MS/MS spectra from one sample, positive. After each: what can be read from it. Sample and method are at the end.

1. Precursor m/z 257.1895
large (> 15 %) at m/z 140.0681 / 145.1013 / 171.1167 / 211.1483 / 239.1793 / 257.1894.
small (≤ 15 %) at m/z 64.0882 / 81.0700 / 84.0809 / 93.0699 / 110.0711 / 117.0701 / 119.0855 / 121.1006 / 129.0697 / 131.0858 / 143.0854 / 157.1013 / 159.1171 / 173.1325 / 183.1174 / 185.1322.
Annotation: Mass differences fit H2O to 239.1793, C2H6O to 211.1483. Low-mass fragments fit 173.1325 C13H17+, 171.1167 C13H15+, 159.1171 C12H15+, 157.1013 C12H13+, 145.1013 C11H13+, 143.0854 C11H11+, 131.0858 C10H11+, 129.0697 C10H9+, 121.1006 C9H13+, 119.0855 C9H11+, 117.0701 C9H9+, 93.0699 C7H9+, 81.0700 C6H9+. It comes off at 215 s.

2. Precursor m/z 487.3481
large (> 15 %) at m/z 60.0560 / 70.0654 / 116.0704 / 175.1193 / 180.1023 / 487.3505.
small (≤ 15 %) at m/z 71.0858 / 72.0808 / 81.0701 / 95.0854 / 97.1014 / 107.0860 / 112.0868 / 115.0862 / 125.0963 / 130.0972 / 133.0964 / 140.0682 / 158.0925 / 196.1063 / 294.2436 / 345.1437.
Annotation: Low-mass fragments fit 133.0964 C5H13N2O2+, 130.0972 C5H12N3O+, 125.0963 C8H13O+, 116.0704 C5H10NO2+, 115.0862 C5H11N2O+, 112.0868 C5H10N3+, 107.0860 C8H11+, 97.1014 C7H13+, 95.0854 C7H11+, 81.0701 C6H9+, 72.0808 C4H10N+, 71.0858 C5H11+, 70.0654 C4H8N+. Tentative formulas, best first: C24H47N4O6+ (score 0.08, explains 88%). It comes off at 214 s.

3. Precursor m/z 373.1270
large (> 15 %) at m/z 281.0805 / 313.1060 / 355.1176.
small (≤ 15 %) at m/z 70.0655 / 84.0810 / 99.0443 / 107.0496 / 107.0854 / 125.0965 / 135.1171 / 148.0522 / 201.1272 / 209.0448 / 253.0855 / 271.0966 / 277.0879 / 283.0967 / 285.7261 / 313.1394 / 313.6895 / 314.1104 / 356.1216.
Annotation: Likely formula C20H20O7 ([M+H]+, ion C20H21O7+). It comes off at 215 s.
Peak formulas, by exact mass: m/z 125.0965 C8H13O+; m/z 209.0448 C10H9O5+; m/z 271.0966 C16H15O4+; m/z 281.0805 C17H13O4+ loss of C3H8O3; m/z 313.1060 C18H17O5+ loss of C2H4O2; m/z 355.1176 C20H19O6+ loss of H2O

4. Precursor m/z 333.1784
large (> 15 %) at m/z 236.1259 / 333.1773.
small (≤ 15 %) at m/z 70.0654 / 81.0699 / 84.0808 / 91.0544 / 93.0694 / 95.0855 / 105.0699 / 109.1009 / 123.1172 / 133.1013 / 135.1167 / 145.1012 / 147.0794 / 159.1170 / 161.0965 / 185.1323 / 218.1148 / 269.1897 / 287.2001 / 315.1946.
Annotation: Tentative composition C16H26N2NaO4+. It comes off at 215 s.
Peak formulas, by exact mass: m/z 70.0654 C4H8N+; m/z 81.0699 C6H9+; m/z 84.0808 C5H10N+; m/z 91.0544 C7H7+; m/z 93.0694 C7H9+; m/z 95.0855 C7H11+; m/z 105.0699 C8H9+; m/z 133.1013 C10H13+; m/z 135.1167 C10H15+; m/z 145.1012 C11H13+; m/z 147.0794 C10H11O+; m/z 159.1170 C12H15+; m/z 161.0965 C11H13O+; m/z 218.1148 C11H17NNaO2+; m/z 236.1259 C11H19NNaO3+ loss of C5H7NO; m/z 333.1773 precursor

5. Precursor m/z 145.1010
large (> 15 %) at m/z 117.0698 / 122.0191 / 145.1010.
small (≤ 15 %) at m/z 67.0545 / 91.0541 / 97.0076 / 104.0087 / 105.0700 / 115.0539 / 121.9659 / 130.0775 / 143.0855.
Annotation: Composition C11H13+; not identified further. Much of the strong signal is not assigned to this ion. It comes off at 213 s.

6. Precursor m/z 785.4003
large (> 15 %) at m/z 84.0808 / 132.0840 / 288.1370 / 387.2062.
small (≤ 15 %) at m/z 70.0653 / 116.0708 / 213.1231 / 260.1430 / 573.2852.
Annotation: Likely formula C38H56N8O8S ([M+H]+, ion C38H57N8O8S+). It comes off at 214 s.
Ranked candidates for C38H56N8O8S [M+H]+: CSCCC(C(=O)NC(CCC(N)=O)C(=O)NC(C(=O)NC(Cc1c[nH]c2ccccc12)C(=O)N1CCCC1C(=O)N1CCCC1C(=O)O)C(C)C)N(C)C (in silico), p=0.10; none of these, p=0.90
Peak formulas, by exact mass: m/z 70.0653 C4H8N+; m/z 84.0808 C5H10N+; m/z 132.0840 C6H14NS+

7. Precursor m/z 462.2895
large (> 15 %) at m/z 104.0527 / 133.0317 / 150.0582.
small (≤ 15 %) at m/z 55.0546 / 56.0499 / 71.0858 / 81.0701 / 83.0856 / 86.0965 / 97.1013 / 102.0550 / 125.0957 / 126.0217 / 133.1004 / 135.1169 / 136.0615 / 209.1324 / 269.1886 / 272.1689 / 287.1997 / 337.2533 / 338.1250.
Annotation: Tentative composition C23H44NO6S+. It comes off at 215 s.
Peak formulas, by exact mass: m/z 56.0499 C3H6N+; m/z 71.0858 C5H11+; m/z 97.1013 C7H13+; m/z 102.0550 C4H8NO2+; m/z 104.0527 C4H10NS+; m/z 125.0957 C8H13O+; m/z 126.0217 C2H8NO3S+; m/z 133.0317 C5H9O2S+; m/z 135.1169 C10H15+; m/z 150.0582 C5H12NO2S+; m/z 272.1689 C14H26NO2S+

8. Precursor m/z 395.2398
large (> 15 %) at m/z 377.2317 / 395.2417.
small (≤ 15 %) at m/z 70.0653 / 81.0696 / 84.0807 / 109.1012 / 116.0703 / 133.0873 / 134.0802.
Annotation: Low-mass fragments fit 116.0703 C5H10NO2+, 109.1012 C8H13+, 84.0807 C5H10N+, 81.0696 C6H9+, 70.0653 C4H8N+. It comes off at 213 s.

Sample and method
Sample origin: Mus musculus
Instrument: Q Exactive
Study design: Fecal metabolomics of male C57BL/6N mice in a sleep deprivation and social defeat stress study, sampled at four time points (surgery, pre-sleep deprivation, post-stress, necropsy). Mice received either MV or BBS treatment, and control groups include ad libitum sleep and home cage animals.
Sleep: ad libitum
Material: stool
Method: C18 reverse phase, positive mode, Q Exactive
Treatment: MV
Strain: C57BL/6N
Extract: methanol-water (1:1)
Latitude and longitude as deposited: 42.06 N, 87.67 W
Time: surgery
Study: ONR Primary - Stool
